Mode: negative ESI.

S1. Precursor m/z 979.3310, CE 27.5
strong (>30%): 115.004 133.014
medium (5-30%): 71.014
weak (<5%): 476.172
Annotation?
Low-mass fragments fit 115.004 C4H3O4-, 71.014 C3H3O2-.

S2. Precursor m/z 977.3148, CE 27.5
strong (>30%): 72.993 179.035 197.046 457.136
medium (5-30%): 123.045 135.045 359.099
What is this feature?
Low-mass fragments fit 123.045 C7H7O2-, 72.993 C2HO3-.

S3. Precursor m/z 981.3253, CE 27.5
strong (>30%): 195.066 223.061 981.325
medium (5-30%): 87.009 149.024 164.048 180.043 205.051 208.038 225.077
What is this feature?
Tentative composition C45H57O24-. (p = 0.71).
Peak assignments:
87.009 C3H3O3-
149.024 C8H5O3-
164.048 C9H8O3-•
180.043 C9H8O4-•
195.066 C10H11O4-
205.051 C11H9O4-
208.038 C10H8O5-•
223.061 C11H11O5-
225.077 C11H13O5-
981.325 C45H57O24- precursor

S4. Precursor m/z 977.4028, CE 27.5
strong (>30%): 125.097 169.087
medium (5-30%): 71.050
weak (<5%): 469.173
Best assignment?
Low-mass fragments fit 125.097 C8H13O-, 71.050 C4H7O-.

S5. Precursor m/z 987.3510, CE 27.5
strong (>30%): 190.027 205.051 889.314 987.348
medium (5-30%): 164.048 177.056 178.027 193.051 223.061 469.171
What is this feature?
No confident match or formula.

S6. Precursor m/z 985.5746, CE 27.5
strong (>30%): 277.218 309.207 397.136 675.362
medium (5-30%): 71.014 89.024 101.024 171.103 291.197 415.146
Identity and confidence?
Low-mass fragments fit 171.103 C9H15O3-, 101.024 C4H5O3-, 89.024 C3H5O3-, 71.014 C3H3O2-. Possible markers: 89.024 (lactate).

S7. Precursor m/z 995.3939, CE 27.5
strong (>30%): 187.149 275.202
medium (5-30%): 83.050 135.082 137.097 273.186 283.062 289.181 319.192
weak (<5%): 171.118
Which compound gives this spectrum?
Low-mass fragments fit 137.097 C9H13O-, 135.082 C9H11O-, 83.050 C5H7O-.

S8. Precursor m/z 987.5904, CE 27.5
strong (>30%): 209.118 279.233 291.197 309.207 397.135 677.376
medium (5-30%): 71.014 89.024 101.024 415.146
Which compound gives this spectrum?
Low-mass fragments fit 101.024 C4H5O3-, 89.024 C3H5O3-, 71.014 C3H3O2-. Possible markers: 89.024 (lactate).

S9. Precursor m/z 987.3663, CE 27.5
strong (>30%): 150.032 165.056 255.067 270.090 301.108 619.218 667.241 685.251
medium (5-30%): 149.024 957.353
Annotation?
Tentative composition C52H59O19-. (p = 0.67).
Peak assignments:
149.024 C8H5O3-
150.032 C8H6O3-•
165.056 C9H9O3-
255.067 C15H11O4-
270.090 C16H14O4-•
301.108 C17H17O5-
619.218 C34H35O11-
667.241 C35H39O13-
685.251 C35H41O14-
957.353 C51H57O18- (CH2O lost)

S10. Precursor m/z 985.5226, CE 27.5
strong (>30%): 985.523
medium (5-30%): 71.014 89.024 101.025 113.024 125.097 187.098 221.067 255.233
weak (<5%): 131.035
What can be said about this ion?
Low-mass fragments fit 125.097 C8H13O-, 113.024 C5H5O3-, 101.025 C4H5O3-, 89.024 C3H5O3-, 71.014 C3H3O2-. Possible markers: 113.024 (hexuronic acid or hexose fragment), 89.024 (lactate).

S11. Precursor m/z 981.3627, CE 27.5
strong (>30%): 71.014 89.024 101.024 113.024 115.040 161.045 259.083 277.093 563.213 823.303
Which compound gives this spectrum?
Low-mass fragments fit 115.040 C5H7O3-, 113.024 C5H5O3-, 101.024 C4H5O3-, 89.024 C3H5O3-, 71.014 C3H3O2-. Possible markers: 113.024 (hexuronic acid or hexose fragment), 89.024 (lactate).

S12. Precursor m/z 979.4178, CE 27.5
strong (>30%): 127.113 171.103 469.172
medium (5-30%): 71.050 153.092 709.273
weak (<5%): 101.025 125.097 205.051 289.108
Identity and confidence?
Low-mass fragments fit 171.103 C9H15O3-, 127.113 C8H15O-, 71.050 C4H7O-.

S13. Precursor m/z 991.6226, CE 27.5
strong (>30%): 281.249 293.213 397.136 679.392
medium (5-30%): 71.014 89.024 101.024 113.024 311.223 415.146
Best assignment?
Low-mass fragments fit 113.024 C5H5O3-, 101.024 C4H5O3-, 89.024 C3H5O3-, 71.014 C3H3O2-. Possible markers: 89.024 (lactate).

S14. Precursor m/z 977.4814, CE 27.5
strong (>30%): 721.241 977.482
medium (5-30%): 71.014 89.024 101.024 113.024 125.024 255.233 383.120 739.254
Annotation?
Low-mass fragments fit 125.024 C6H5O3-, 113.024 C5H5O3-, 101.024 C4H5O3-, 89.024 C3H5O3-, 71.014 C3H3O2-. Possible markers: 113.024 (hexuronic acid or hexose fragment), 89.024 (lactate).

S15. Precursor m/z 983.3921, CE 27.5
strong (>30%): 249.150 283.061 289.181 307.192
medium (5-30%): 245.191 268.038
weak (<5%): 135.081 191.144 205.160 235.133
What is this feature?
Tentative composition C50H63O20-. (p = 0.51).
Peak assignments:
191.144 C13H19O-
205.160 C14H21O-
245.191 C17H25O-
249.150 C15H21O3-
283.061 C16H11O5-
289.181 C18H25O3-
307.192 C18H27O4-

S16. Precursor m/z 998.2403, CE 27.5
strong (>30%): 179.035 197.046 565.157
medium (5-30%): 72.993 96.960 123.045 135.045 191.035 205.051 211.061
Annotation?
Low-mass fragments fit 123.045 C7H7O2-, 72.993 C2HO3-.

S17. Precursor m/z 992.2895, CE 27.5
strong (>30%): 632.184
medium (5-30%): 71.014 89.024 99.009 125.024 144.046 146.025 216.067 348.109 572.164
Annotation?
Low-mass fragments fit 125.024 C6H5O3-, 99.009 C4H3O3-, 89.024 C3H5O3-, 71.014 C3H3O2-.

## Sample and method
Species named by the depositors: Coptis chinensis
Mass spectrometer: Q Exactive
Title: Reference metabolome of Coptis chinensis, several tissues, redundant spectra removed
